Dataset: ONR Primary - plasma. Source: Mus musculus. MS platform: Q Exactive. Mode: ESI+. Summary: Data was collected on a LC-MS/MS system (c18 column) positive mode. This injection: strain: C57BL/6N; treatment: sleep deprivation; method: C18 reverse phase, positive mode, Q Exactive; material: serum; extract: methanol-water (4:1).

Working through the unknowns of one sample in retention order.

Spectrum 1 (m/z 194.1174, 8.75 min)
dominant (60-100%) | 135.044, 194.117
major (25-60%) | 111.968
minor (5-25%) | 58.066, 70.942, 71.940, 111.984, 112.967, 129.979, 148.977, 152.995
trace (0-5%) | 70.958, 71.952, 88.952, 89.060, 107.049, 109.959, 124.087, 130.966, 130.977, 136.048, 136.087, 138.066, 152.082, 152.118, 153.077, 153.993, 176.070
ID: Tentatively (4-carboxyphenyl)methyl-trimethylazanium, C[N+](C)(C)Cc1ccc(C(=O)O)cc1 (C11H16NO2, [M]+).

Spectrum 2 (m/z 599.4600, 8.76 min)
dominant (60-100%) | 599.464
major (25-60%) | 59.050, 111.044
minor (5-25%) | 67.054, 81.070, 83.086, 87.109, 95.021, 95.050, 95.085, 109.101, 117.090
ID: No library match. Formula: undetermined. By mass alone: 111.044 C6H7O2+, 109.101 C8H13+, 95.085 C7H11+, 95.050 C6H7O+, 83.086 C6H11+, 81.070 C6H9+, 67.054 C5H7+, 59.050 C3H7O+.

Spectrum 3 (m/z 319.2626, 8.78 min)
dominant (60-100%) | 319.263 [precursor]
major (25-60%) | 67.055 [C5H7+], 81.070 [C6H9+], 93.070 [C7H9+], 95.086 [C7H11+], 107.086 [C8H11+], 119.086 [C9H11+], 121.101 [C9H13+], 133.101 [C10H13+], 135.117 [C10H15+], 269.226 [C20H29+ (CH6O2 lost)], 287.236 [C20H31O+ (CH4O lost)]
minor (5-25%) | 69.070 [C5H9+], 105.070 [C8H9+], 109.101 [C8H13+], 135.080 [C9H11O+], 147.117 [C11H15+], 161.132 [C12H17+], 163.148 [C12H19+], 171.117 [C13H15+], 175.112 [C12H15O+], 175.148 [C13H19+], 177.164 [C13H21+], 185.133, 189.127 [C13H17O+], 203.179 [C15H23+], 235.169 [C15H23O2+ (C6H12 lost)], 245.226 [C18H29+ (C3H6O2 lost)]
ID: Tentatively the lipid FA 20:3;O methyl ester (C21H36O3, [M+H-H2O]+). Confidence 0.74.
